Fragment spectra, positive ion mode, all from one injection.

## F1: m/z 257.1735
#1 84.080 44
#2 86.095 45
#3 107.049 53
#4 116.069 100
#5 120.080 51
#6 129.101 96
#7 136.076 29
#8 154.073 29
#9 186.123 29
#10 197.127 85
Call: Low-mass fragments fit 86.095 C5H12N+, 84.080 C5H10N+. Elutes at 1.4 min.

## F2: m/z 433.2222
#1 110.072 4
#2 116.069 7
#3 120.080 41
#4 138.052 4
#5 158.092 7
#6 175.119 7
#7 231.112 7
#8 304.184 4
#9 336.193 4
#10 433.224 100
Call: Low-mass fragments fit 116.069 C5H10NO2+. Elutes at 1.5 min.

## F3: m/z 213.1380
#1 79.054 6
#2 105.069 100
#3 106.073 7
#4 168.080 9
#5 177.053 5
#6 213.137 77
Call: C14H17N2+; most likely C14H16N2 as [M+H]+. No structure assigned. This scan alone may not settle the call. Confidence 0.74. Elutes at 1.5 min.
Assigned peaks: 79.054 = C6H7+; 105.069 = C8H9+; 168.080 = C12H10N+ (loss of C2H7N); 213.137 = C14H17N2+ (precursor)

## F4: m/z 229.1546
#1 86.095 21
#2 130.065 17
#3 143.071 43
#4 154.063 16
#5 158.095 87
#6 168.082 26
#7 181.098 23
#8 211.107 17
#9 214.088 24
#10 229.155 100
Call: Best ion formula, uncertain: C11H21N2O3+. This scan alone may not settle the call. Confidence 0.79. Elutes at 1.5 min.
Assigned peaks: 86.095 = C5H12N+; 130.065 = C9H8N+ (loss of C2H13NO3); 143.071 = C7H11O3+ (loss of C4H10N2); 158.095 = C11H12N+ (loss of H9NO3); 181.098 = C9H13N2O2+ (loss of C2H8O); 229.155 = C11H21N2O3+ (precursor)

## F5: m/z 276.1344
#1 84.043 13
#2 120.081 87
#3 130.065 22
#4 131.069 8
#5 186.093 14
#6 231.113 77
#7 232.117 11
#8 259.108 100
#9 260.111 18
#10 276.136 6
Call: Likely Cyclo(S-Phe-S-Gln), NC(=O)CCC1NC(=O)C(Cc2ccccc2)NC1=O or a close isomer (C14H17N3O3, [M+H]+). Confidence 0.74. Elutes at 1.6 min.
Assigned peaks: 84.043 = C4H6NO+; 120.081 = C8H10N+; 130.065 = C9H8N+; 186.093 = C12H12NO+ (loss of C2H6N2O2); 231.113 = C13H15N2O2+ (loss of CH3NO); 259.108 = C14H15N2O3+ (loss of NH3); 276.136 = C14H18N3O3+ (precursor)
Candidates for C14H17N3O3 [M+H]+, with the chance of each: Cyclo(S-Phe-S-Gln), NC(=O)CCC1NC(=O)C(Cc2ccccc2)NC1=O, p=0.74; something else, p=0.26

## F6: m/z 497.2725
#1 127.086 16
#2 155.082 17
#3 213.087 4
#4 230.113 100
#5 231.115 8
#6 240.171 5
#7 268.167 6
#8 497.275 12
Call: [M+H]+ of C22H36N6O7; a weak lead is CCC(C)C(NC(=O)C1CCCN1C(=O)CN)C(=O)N1CCCC1C(=O)NC(CC(N)=O)C(=O)O or something close to it. Confidence 0.52. Elutes at 1.6 min.
Assigned peaks: 127.086 = C6H11N2O+; 155.082 = C7H11N2O2+; 230.113 = C9H16N3O4+; 240.171 = C12H22N3O2+; 497.275 = C22H37N6O7+ (precursor)
Candidates for C22H36N6O7 [M+H]+, with the chance of each: CCC(C)C(NC(=O)C1CCCN1C(=O)CN)C(=O)N1CCCC1C(=O)NC(CC(N)=O)C(=O)O, p=0.30; CC(C)CC(NC(=O)C1CCCN1C(=O)CN)C(=O)N1CCCC1C(=O)NC(CC(N)=O)C(=O)O (in silico), p=0.10; something else, p=0.60

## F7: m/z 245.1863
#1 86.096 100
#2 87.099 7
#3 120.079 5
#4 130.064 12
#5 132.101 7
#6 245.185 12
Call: Likely H-Ile-Leu-OH, CCC(C)C(N)C(=O)NC(CC(C)C)C(=O)O or a close isomer (C12H24N2O3, [M+H]+). Class: Carboxylic acids and derivatives. Confidence 0.78. Elutes at 1.6 min.
Assigned peaks: 86.096 = C5H12N+; 120.079 = C8H10N+; 130.064 = C9H8N+; 132.101 = C6H14NO2+; 245.185 = C12H25N2O3+ (precursor)
Candidates for C12H24N2O3 [M+H]+, with the chance of each: Leucylleucine, CC(C)CC(N)C(=O)NC(CC(C)C)C(=O)O, p=0.30; H-Leu-Ile-OH, CCC(C)C(NC(=O)C(N)CC(C)C)C(=O)O, p=0.08; H-Ile-Leu-OH, CCC(C)C(N)C(=O)NC(CC(C)C)C(=O)O, p=0.06; Isoleucylisoleucine, CCC(C)C(N)C(=O)NC(C(=O)O)C(C)CC, p=0.04; something else, p=0.52

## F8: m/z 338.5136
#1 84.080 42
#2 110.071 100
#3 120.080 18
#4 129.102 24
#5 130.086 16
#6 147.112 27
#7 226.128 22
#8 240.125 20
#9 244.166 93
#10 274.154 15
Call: Low-mass fragments fit 84.080 C5H10N+. Elutes at 1.6 min.

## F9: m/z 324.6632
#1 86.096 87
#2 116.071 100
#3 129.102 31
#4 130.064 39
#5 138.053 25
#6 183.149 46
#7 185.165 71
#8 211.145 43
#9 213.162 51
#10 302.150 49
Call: Low-mass fragments fit 116.071 C5H10NO2+, 86.096 C5H12N+. Elutes at 1.7 min.

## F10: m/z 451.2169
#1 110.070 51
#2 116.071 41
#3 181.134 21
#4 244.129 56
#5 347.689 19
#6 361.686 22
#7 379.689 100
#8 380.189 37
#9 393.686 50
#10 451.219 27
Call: Best ion formula, uncertain: C21H31N4O7+. This spectrum alone may not be enough to confirm it. Much of the strong signal is not assigned to this ion. Elutes at 1.7 min.

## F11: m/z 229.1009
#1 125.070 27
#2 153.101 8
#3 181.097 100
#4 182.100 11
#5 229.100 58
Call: [M+H]+ of C10H16N2O2S; a weak lead is cyclo(methionylpropyl), CSCCC1NC(=O)C2CCCN2C1=O or something close to it. Confidence 0.60. Elutes at 1.7 min.
Assigned peaks: 125.070 = C6H9N2O+; 153.101 = C8H13N2O+ (loss of C2H4OS); 181.097 = C9H13N2O2+ (loss of CH4S); 229.100 = C10H17N2O2S+ (precursor)
Candidates for C10H16N2O2S [M+H]+, with the chance of each: cyclo(methionylpropyl), CSCCC1NC(=O)C2CCCN2C1=O, p=0.60; something else, p=0.40

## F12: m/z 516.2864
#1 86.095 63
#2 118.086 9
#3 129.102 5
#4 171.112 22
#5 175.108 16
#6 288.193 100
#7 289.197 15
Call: Low-mass fragments fit 118.086 C5H12NO2+, 86.095 C5H12N+. Formula candidates: C31H38N3O4+ (score 0.09, explains 88%). Elutes at 1.7 min.

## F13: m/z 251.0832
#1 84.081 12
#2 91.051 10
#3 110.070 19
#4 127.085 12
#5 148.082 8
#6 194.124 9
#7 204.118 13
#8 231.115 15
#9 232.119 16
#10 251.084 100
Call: Ion formula C10H16N2NaO2S+; adduct and structure open. Another ion of the same compound would help confirm this. Elutes at 1.8 min.

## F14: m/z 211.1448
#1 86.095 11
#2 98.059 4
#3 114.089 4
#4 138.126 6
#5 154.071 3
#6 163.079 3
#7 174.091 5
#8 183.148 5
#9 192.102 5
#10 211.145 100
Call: Best ion formula, uncertain: C11H19N2O2+. Elutes at 1.8 min.

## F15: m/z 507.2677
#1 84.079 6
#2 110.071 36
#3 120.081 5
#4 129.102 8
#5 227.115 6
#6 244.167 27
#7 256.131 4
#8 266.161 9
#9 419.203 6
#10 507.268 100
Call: Low-mass fragments fit 84.079 C5H10N+. Formula candidates: C26H39N2O8+ (score 0.11, explains 86%); C21H39N4O10+ (score 0.09, explains 86%). Elutes at 1.8 min.

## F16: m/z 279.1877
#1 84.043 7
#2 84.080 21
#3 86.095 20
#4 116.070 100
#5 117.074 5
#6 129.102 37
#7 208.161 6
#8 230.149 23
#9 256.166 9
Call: Low-mass fragments fit 86.095 C5H12N+, 84.080 C5H10N+. Elutes at 1.9 min.

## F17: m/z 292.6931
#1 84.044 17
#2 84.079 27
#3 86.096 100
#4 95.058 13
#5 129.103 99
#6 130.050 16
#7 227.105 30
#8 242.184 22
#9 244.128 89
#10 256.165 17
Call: Low-mass fragments fit 86.096 C5H12N+, 84.079 C5H10N+, 84.044 C4H6NO+. Elutes at 1.9 min.

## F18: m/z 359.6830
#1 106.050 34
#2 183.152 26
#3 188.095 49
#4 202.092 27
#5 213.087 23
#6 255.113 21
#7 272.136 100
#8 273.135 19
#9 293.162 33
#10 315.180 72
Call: No annotation. Elutes at 1.9 min.

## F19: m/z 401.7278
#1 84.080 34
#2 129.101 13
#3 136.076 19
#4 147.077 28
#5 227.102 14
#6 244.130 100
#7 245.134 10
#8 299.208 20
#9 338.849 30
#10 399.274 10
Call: Low-mass fragments fit 84.080 C5H10N+. Elutes at 1.9 min.

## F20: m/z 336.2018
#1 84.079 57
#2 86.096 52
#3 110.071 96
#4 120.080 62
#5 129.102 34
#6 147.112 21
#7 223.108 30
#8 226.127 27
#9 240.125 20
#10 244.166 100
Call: Low-mass fragments fit 86.096 C5H12N+, 84.079 C5H10N+. Elutes at 1.9 min.

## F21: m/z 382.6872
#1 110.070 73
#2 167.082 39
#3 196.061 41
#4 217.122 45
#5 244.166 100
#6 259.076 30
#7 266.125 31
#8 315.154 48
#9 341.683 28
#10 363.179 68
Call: Unassigned. Elutes at 2.0 min.

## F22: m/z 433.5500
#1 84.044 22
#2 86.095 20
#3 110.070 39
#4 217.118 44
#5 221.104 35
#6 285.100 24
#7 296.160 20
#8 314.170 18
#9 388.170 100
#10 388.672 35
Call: Low-mass fragments fit 86.095 C5H12N+. Elutes at 2.0 min.

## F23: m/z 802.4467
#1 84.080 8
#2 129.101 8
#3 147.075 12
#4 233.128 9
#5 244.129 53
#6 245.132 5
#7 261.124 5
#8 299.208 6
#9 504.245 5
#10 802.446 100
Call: [M+H]+ of C38H59N9O10; a weak lead is CC(NC(=O)C(N)CCCCN)C(=O)NC(C(=O)N1CCCC1C(=O)NC(Cc1ccc(O)cc1)C(=O)N1CCCC1C(=O)NC(CCC(N)=O)C(=O)O)C(C)C or something close to it. Class: Carboxylic acids and derivatives. Confidence 0.56. Elutes at 2.0 min.
Assigned peaks: 84.080 = C5H10N+; 129.101 = C6H13N2O+; 147.075 = C5H11N2O3+; 233.128 = C13H17N2O2+; 299.208 = C14H27N4O3+; 802.446 = C38H60N9O10+ (precursor)
Candidates for C38H59N9O10 [M+H]+, with the chance of each: CC(NC(=O)C(N)CCCCN)C(=O)NC(C(=O)N1CCCC1C(=O)NC(Cc1ccc(O)cc1)C(=O)N1CCCC1C(=O)NC(CCC(N)=O)C(=O)O)C(C)C, p=0.56; something else, p=0.44

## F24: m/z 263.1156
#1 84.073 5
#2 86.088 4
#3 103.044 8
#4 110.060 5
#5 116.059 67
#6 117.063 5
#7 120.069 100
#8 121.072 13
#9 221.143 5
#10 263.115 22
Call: Formula candidates: C12H15N4O3+ (score 0.08, explains 58%). Elutes at 2.2 min.

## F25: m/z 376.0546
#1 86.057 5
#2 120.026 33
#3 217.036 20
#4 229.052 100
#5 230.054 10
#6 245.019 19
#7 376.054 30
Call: Unassigned. Elutes at 2.5 min.

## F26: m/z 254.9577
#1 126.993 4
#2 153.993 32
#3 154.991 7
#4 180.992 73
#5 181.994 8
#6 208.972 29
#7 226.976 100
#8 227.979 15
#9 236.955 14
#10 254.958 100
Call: Likely inorganic or metal-containing ion. Confidence 0.80. Elutes at 3.1 min.

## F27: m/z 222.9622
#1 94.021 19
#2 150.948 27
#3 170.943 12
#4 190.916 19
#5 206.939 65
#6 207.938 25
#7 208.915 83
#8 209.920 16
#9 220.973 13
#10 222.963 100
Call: Likely inorganic or metal-containing ion. This scan alone may not settle the call. Confidence 0.78. Elutes at 3.3 min.

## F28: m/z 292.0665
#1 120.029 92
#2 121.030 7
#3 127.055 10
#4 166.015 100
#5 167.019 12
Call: Formula candidates: C11H18NO4S2+ (score 0.36, explains 93%). Elutes at 3.8 min.

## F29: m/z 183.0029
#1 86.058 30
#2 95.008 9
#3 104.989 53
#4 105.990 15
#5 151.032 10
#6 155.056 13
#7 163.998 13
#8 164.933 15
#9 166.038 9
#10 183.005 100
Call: Likely inorganic or metal-containing ion. This scan alone may not settle the call. Confidence 0.78. Elutes at 3.8 min.

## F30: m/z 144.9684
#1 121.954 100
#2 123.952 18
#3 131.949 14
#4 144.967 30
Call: Likely inorganic or metal-containing ion. Confidence 0.80. Elutes at 8.8 min.

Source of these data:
Organism: Escherichia coli
Instrument: maXis 4G
Extract: solid-phase extraction, methanol eluate
Material: culture supernatant
Medium: tryptic soy broth
Dataset: AMG Bloom Attack
MassIVE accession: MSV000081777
